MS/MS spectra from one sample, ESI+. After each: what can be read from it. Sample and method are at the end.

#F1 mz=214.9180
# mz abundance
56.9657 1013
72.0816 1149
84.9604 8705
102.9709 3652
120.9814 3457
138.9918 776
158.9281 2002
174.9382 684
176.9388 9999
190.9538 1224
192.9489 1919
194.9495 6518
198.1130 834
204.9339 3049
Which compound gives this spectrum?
Likely inorganic or metal-containing ion. Confidence 0.80. RT 35 s.

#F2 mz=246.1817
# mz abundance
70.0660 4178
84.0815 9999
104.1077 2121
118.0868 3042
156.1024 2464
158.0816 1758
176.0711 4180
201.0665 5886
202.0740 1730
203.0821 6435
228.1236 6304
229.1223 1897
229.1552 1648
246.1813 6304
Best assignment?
Ion formula probably C11H24N3O3+. Confidence 0.75. RT 44 s.
Fragment ions: 246.1813 C11H24N3O3+ (precursor); 229.1552 C11H21N2O3+ (NH3 lost); 158.0816 C7H12NO3+ (C4H12N2 lost); 156.1024 C8H14NO2+ (C3H10N2O lost); 118.0868 C5H12NO2+; 104.1077 C5H14NO+; 84.0815 C5H10N+; 70.0660 C4H8N+

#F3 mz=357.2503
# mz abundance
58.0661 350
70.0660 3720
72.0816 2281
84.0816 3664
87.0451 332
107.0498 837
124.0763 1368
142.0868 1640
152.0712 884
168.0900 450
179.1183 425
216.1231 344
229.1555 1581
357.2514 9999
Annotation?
Ion formula probably C17H33N4O4+. This spectrum alone may not be enough to confirm it. Confidence 0.70. RT 45 s.
Fragment ions: 357.2514 C17H33N4O4+ (precursor); 229.1555 C11H21N2O3+; 179.1183 C10H15N2O+; 168.0900 C8H12N2O2+•; 152.0712 C8H10NO2+; 142.0868 C7H12NO2+; 124.0763 C7H10NO+; 107.0498 C7H7O+; 87.0451 C4H7O2+; 84.0816 C5H10N+; 72.0816 C4H10N+; 70.0660 C4H8N+; 58.0661 C3H8N+

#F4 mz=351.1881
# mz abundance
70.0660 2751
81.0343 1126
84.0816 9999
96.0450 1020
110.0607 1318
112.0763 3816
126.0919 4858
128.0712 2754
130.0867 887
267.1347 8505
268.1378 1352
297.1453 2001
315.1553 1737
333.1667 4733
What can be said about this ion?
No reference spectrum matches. Candidate ion formulas, none certain: C13H27N4O7+, score 0.25. Fragments with one fitting formula: 130.0867 C6H12NO2+, 128.0712 C6H10NO2+, 126.0919 C7H12NO+, 112.0763 C6H10NO+, 110.0607 C6H8NO+, 96.0450 C5H6NO+, 84.0816 C5H10N+, 81.0343 C5H5O+. Commonly read as 84.0816 (lysine or pipecolate immonium), though other structures fit. RT 45 s.

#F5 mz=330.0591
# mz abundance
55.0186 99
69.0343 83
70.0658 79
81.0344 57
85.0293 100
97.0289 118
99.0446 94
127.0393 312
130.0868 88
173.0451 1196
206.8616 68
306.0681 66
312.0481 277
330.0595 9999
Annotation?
Ion formula probably C11H17KNO8+. Another ion of the same compound would help confirm this. Confidence 0.72. RT 47 s.
Fragment ions: 330.0595 C11H17KNO8+ (precursor); 173.0451 C7H9O5+; 130.0868 C6H12NO2+; 127.0393 C6H7O3+; 99.0446 C5H7O2+; 97.0289 C5H5O2+; 85.0293 C4H5O2+; 81.0344 C5H5O+; 70.0658 C4H8N+; 69.0343 C4H5O+; 55.0186 C3H3O+

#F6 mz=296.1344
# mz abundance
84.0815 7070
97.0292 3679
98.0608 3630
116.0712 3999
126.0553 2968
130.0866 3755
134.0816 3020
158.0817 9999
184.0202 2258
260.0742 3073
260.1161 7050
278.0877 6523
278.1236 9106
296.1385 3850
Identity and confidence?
Ion formula probably C11H22NO8+. Confidence 0.83. RT 51 s.
Fragment ions: 296.1385 C11H22NO8+ (precursor); 158.0817 C7H12NO3+; 134.0816 C5H12NO3+; 130.0866 C6H12NO2+; 126.0553 C6H8NO2+; 116.0712 C5H10NO2+; 98.0608 C5H8NO+; 97.0292 C5H5O2+; 84.0815 C5H10N+

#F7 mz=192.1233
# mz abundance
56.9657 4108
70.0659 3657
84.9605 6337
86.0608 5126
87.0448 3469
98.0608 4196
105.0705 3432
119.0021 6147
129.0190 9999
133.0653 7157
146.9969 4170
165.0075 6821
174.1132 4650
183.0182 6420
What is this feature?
Likely formula C8H17NO4 ([M+H]+, ion C8H18NO4+). Much of the strong signal is not assigned to this ion. RT 53 s.

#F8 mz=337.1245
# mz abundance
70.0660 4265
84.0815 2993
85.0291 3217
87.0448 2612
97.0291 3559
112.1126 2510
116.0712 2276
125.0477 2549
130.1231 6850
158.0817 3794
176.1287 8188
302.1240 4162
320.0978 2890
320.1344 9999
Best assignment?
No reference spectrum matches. No confident formula. Mass differences fit NH3 to 320.0978. Fragments with one fitting formula: 158.0817 C7H12NO3+, 130.1231 C7H16NO+, 116.0712 C5H10NO2+, 112.1126 C7H14N+, 97.0291 C5H5O2+, 87.0448 C4H7O2+, 85.0291 C4H5O2+, 84.0815 C5H10N+. Commonly read as 84.0815 (lysine or pipecolate immonium), though other structures fit. RT 59 s.

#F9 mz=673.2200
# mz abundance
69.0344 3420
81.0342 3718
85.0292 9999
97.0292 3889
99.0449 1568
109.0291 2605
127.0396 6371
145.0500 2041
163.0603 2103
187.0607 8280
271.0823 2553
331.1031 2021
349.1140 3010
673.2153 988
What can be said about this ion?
Likely formula C26H40O20 ([M+H]+, ion C26H41O20+). Confidence 0.75. RT 60 s.
Fragment ions: 673.2153 C26H41O20+ (precursor); 349.1140 C14H21O10+; 331.1031 C14H19O9+; 271.0823 C12H15O7+; 187.0607 C8H11O5+; 163.0603 C6H11O5+; 145.0500 C6H9O4+; 127.0396 C6H7O3+; 109.0291 C6H5O2+; 99.0449 C5H7O2+; 97.0292 C5H5O2+; 85.0292 C4H5O2+; 81.0342 C5H5O+; 69.0344 C4H5O+

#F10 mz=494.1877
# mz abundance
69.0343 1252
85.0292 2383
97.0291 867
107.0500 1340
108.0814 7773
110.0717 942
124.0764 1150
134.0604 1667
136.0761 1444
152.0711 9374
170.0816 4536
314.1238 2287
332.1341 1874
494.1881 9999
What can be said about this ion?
[M+H]+ of C20H31NO13; a weak lead is Cc1ncc(COC2OC(CO)C(OC3OC(CO)C(O)C(O)C3O)C(O)C2O)c(CO)c1O or something close to it. Confidence 0.50. RT 65 s.
Fragment ions: 494.1881 C20H32NO13+ (precursor); 170.0816 C8H12NO3+; 152.0711 C8H10NO2+; 136.0761 C8H10NO+; 134.0604 C8H8NO+; 124.0764 C7H10NO+; 108.0814 C7H10N+; 107.0500 C7H7O+; 97.0291 C5H5O2+; 85.0292 C4H5O2+; 69.0343 C4H5O+

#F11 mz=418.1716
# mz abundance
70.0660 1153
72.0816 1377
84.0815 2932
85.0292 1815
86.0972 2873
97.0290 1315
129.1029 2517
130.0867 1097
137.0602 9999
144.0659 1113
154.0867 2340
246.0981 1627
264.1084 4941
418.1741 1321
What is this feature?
Likely formula C18H27NO10 ([M+H]+, ion C18H28NO10+). Confidence 0.82. RT 66 s.
Fragment ions: 418.1741 C18H28NO10+ (precursor); 264.1084 C10H18NO7+; 246.0981 C10H16NO6+; 154.0867 C8H12NO2+; 144.0659 C6H10NO3+; 137.0602 C8H9O2+; 130.0867 C6H12NO2+; 97.0290 C5H5O2+; 86.0972 C5H12N+; 85.0292 C4H5O2+; 84.0815 C5H10N+; 72.0816 C4H10N+; 70.0660 C4H8N+

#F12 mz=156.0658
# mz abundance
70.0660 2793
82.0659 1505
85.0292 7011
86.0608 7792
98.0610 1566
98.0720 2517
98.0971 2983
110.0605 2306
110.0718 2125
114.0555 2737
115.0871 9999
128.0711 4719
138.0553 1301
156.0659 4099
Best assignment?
Ion formula C7H10NO3+; adduct and structure open. Confidence 0.99. RT 77 s.
Fragment ions: 156.0659 C7H10NO3+ (precursor); 138.0553 C7H8NO2+ (H2O lost); 128.0711 C6H10NO2+ (CO lost); 114.0555 C5H8NO2+ (C2H2O lost); 110.0605 C6H8NO+ (CH2O2 lost); 98.0610 C5H8NO+ (C2H2O2 lost); 86.0608 C4H8NO+ (C3H2O2 lost); 85.0292 C4H5O2+ (C3H5NO lost); 82.0659 C5H8N+ (C2H2O3 lost); 70.0660 C4H8N+ (C3H2O3 lost)

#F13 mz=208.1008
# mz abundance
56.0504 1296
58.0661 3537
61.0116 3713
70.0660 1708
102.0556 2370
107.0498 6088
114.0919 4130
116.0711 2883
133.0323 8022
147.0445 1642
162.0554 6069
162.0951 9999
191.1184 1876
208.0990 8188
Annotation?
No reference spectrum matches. Candidate ion formulas, none certain: C8H18NO3S+, score 0.84. If right, neutral C8H17NO3S, [M+H]+. Under C8H18NO3S+: peaks explained: 162.0951 C7H16NOS+, 133.0323 C5H9O2S+, 116.0711 C5H10NO2+, 114.0919 C6H12NO+, 107.0498 C7H7O+, 102.0556 C4H8NO2+, 70.0660 C4H8N+, 61.0116 C2H5S+, 58.0661 C3H8N+, 56.0504 C3H6N+. Mass differences fit CH2O2 to 162.0951. RT 77 s.

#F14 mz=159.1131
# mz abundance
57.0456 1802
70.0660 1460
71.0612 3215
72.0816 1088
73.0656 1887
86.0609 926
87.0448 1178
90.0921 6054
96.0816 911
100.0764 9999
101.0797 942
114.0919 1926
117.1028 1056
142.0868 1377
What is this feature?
Likely formula C7H14N2O2 ([M+H]+, ion C7H15N2O2+). Confidence 0.83. RT 80 s.
Fragment ions: 142.0868 C7H12NO2+ (NH3 lost); 117.1028 C5H13N2O+ (C2H2O lost); 114.0919 C6H12NO+ (CH3NO lost); 100.0764 C5H10NO+ (C2H5NO lost); 96.0816 C6H10N+ (CH5NO2 lost); 90.0921 C4H12NO+ (C3H3NO lost); 87.0448 C4H7O2+ (C3H8N2 lost); 86.0609 C4H8NO+ (C3H7NO lost); 73.0656 C4H9O+ (C3H6N2O lost); 72.0816 C4H10N+ (C3H5NO2 lost); 71.0612 C3H7N2+ (C4H8O2 lost); 70.0660 C4H8N+ (C3H7NO2 lost); 57.0456 C2H5N2+

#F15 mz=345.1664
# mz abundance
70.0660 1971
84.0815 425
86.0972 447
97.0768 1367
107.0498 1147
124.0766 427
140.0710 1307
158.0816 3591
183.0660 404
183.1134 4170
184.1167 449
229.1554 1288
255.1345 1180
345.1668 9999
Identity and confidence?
Ion formula probably C15H25N2O7+. Confidence 0.79. RT 83 s.
Fragment ions: 345.1668 C15H25N2O7+ (precursor); 255.1345 C12H19N2O4+ (C3H6O3 lost); 229.1554 C11H21N2O3+; 183.1134 C9H15N2O2+; 183.0660 C9H11O4+; 158.0816 C7H12NO3+; 140.0710 C7H10NO2+; 124.0766 C7H10NO+; 107.0498 C7H7O+; 97.0768 C5H9N2+; 86.0972 C5H12N+; 84.0815 C5H10N+; 70.0660 C4H8N+

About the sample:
Organism or sample type: Cyrtopodium glutiniferum
Instrument: Q Exactive Plus
Preparation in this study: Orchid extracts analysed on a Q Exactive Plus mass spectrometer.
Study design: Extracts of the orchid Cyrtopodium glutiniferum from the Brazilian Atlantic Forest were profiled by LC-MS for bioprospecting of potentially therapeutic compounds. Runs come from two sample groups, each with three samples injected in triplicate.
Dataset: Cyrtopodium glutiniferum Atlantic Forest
